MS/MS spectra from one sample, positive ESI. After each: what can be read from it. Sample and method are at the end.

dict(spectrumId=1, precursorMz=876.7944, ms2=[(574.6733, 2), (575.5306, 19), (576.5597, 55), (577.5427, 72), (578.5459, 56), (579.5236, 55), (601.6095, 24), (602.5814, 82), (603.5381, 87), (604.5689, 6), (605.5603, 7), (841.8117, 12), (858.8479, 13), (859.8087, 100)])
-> Tentative composition C55H104NO6+. The selected precursor is its M+2 isotope peak. It comes off at 1661 s.

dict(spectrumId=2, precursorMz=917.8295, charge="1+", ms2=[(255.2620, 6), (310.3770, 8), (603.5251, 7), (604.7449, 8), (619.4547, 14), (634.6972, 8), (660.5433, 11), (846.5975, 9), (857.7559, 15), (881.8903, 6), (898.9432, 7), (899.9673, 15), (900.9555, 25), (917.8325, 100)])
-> Tentative composition C57H109N2O6+. This ion alone may not settle the call. It comes off at 1682 s.

dict(spectrumId=3, precursorMz=943.8456, charge="1+", ms2=[(483.4484, 2), (605.3635, 2), (659.5720, 1), (660.6581, 1), (673.4725, 1), (689.7144, 3), (707.7266, 2), (858.9110, 2), (883.8241, 20, "C57H107N2O4+ loss of C2H4O2"), (884.4531, 2), (885.9763, 2), (900.1953, 1), (925.8388, 100, "C59H109N2O5+ loss of H2O"), (926.7828, 9)])
-> Tentative composition C59H111N2O6+. This ion alone may not settle the call. It comes off at 1686 s.

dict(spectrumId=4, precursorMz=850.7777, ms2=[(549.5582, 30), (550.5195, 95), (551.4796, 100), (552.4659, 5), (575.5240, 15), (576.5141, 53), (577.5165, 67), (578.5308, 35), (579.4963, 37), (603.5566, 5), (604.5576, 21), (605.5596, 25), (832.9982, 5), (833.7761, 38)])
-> Tentative composition C53H102NO6+. The selected precursor is its M+2 isotope peak. It comes off at 1652 s.

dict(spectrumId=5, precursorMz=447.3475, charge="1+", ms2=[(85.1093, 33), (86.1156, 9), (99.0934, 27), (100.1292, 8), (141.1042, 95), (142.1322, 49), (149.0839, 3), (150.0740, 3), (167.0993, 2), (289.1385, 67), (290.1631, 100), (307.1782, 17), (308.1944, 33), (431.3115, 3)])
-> Tentative composition C28H47O4+. This scan alone may not settle the call. Some main peaks are unassigned, so the spectrum may be mixed. It comes off at 1685 s.

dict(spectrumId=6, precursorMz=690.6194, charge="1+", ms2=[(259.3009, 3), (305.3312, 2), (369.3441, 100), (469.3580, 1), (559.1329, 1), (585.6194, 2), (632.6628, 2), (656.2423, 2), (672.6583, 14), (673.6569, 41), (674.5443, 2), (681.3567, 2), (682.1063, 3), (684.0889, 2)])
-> Tentative composition C47H80NO2+. This scan alone may not settle the call. Some main peaks are unassigned, so the spectrum may be mixed. It comes off at 1683 s.

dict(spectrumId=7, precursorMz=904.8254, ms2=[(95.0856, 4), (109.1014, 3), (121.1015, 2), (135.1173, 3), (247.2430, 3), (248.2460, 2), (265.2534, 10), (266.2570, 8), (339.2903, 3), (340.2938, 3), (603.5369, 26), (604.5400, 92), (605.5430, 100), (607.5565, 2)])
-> Tentative composition C57H108NO6+. The selected precursor is its M+2 isotope peak. It comes off at 1680 s.

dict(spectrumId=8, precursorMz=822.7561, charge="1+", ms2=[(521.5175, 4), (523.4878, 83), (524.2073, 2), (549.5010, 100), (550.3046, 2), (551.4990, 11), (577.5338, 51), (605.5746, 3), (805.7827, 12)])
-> Ion formula C51H100NO6+; adduct and structure open. Some main peaks are unassigned, so the spectrum may be mixed. It comes off at 1652 s.

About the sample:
Mass spectrometer: LTQ Velos ETD
Run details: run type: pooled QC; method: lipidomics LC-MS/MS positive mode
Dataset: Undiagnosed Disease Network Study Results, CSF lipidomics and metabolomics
Keywords: metabolomics, lipidomics, rare disease, undiagnosed diseases, cerebrospinal fluid
Accession: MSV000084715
